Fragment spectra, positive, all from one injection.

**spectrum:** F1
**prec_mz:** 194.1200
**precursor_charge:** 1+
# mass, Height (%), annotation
194.1175, 100, C11H16NO2+ precursor
135.0440, 51, C8H7O2+ loss of C3H9N
58.0656, 16, C3H8N+
89.0598, 16, 
167.0702, 6, 
152.0704, 6, C8H10NO2+ loss of C3H6
133.0857, 4, 
107.0491, 3, C7H7O+ loss of C4H9NO
136.0477, 3, 
170.9731, 2, 
124.0757, 2, 
159.0094, 2, 
176.1074, 2, 
177.1022, 1, 
180.0658, 1, 
95.0492, 1, 
175.0857, 1, 
165.1021, 1, 
107.0704, 1, 
87.0440, 1, 
149.0593, 1, 
141.9700, 1, 
$$$$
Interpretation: Ion C11H16NO2+, likely [M+H]+ of C11H15NO2; structure open. RT = 33 s.
Ranked candidates for C11H15NO2 [M+H]+: Butyl 4-aminobenzoate, CCCCOC(=O)c1ccc(N)cc1 (20%); pentyl pyridine-4-carboxylate, CCCCCOC(=O)c1ccncc1 (4%); none of these (76%)

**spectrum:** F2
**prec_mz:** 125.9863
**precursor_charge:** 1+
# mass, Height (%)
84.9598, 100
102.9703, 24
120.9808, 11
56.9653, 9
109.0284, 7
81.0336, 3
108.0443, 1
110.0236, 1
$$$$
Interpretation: Likely calcium adduct ion: CaC3H4NO2+. RT = 33 s

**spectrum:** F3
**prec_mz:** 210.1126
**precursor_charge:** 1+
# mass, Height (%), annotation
210.1126, 100, C11H16NO3+ precursor
150.0913, 16, C9H12NO+ loss of C2H4O2
192.1020, 8, C11H14NO2+ loss of H2O
164.1071, 4, C10H14NO+ loss of CH2O2
191.1181, 3, 
129.0182, 2, 
149.1072, 2, 
196.0145, 1, 
192.1362, 1, 
147.0288, 1, 
87.0442, 1, C4H7O2+
157.0130, 1, 
183.0763, 1, 
139.0028, 1, 
138.0913, 1, C8H12NO+ loss of C3H4O2
151.0947, 1, 
70.0656, 1, C4H8N+
193.1058, 1, 
164.0710, 1, C9H10NO2+ loss of C2H6O
$$$$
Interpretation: Ion C11H16NO3+, likely [M+H]+ of C11H15NO3; structure open. A better scan would help confirm this. RT = 32 s

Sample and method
Source given for the study: environmental samples
MS platform: Q Exactive
Preparation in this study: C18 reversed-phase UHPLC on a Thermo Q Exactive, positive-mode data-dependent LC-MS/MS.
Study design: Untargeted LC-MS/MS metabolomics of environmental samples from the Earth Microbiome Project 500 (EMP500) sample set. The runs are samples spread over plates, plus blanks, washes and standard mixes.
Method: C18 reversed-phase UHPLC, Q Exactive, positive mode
Title: EMP 500 Metabolomics
